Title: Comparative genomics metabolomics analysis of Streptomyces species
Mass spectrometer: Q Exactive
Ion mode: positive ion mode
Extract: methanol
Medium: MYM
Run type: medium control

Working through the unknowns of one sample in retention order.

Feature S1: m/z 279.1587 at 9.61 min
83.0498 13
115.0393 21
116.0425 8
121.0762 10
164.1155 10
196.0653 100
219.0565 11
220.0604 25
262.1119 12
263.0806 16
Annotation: Composition C16H23O4+; not identified further. This scan alone may not settle the call. Some main peaks are unassigned, so the spectrum may be mixed.

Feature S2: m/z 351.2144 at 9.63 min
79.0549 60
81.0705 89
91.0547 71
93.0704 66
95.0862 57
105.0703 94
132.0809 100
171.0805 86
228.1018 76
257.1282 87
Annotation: Fragments with one fitting formula: 132.0809 C9H10N+, 105.0703 C8H9+, 95.0862 C7H11+, 93.0704 C7H9+, 91.0547 C7H7+, 81.0705 C6H9+, 79.0549 C6H7+.

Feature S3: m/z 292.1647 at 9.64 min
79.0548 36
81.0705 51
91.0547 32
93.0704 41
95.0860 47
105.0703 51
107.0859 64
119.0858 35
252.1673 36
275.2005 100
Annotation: Fragments with one fitting formula: 119.0858 C9H11+, 107.0859 C8H11+, 105.0703 C8H9+, 95.0860 C7H11+, 93.0704 C7H9+, 91.0547 C7H7+, 81.0705 C6H9+, 79.0548 C6H7+.
